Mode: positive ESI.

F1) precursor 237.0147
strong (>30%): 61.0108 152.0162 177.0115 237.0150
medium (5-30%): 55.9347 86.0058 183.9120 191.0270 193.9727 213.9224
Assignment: Fragment formulas: 177.0115 C8H5N2OS+, 152.0162 C7H6NOS+, 86.0058 C3H4NS+, 61.0108 C2H5S+. Tentatively 2-(4,5-dihydro-1,3-thiazol-2-yl)-1,3-benzothiazol-6-ol, Oc1ccc2nc(C3=NCCS3)sc2c1 (C10H8N2OS2, [M+H]+). Class: Benzothiazoles. (p = 0.52). Eluted at 15 s.
Structure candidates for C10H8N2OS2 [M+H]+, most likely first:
- 0.52 2-(4,5-dihydro-1,3-thiazol-2-yl)-1,3-benzothiazol-6-ol, Oc1ccc2nc(C3=NCCS3)sc2c1
- 0.04 2-(4,5-dihydro-1,3-thiazol-2-yl)-1,2-benzothiazol-3-one, O=c1c2ccccc2sn1C1=NCCS1
- 0.04 2-(4,5-dihydro-1,3-thiazol-2-yl)-1,3-benzothiazol-4-ol, Oc1cccc2sc(C3=NCCS3)nc12
- 0.40 something else

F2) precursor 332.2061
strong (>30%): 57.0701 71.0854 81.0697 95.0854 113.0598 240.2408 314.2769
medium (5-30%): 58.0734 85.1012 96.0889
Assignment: Small ions: 113.0598 C6H9O2+, 95.0854 C7H11+, 85.1012 C6H13+, 81.0697 C6H9+, 71.0854 C5H11+, 57.0701 C4H9+. Eluted at 16 s.

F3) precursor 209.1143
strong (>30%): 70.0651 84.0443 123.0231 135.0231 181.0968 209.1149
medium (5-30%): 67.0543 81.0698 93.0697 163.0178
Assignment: Small ions: 81.0698 C6H9+, 70.0651 C4H8N+, 67.0543 C5H7+. Commonly read as 70.0651 (proline immonium), though other structures fit. Eluted at 16 s.

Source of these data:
MS platform: Q Exactive
Run type: blank
Method: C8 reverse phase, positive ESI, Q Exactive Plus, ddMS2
Dataset: Mice GIMap Stomach Positive
Repository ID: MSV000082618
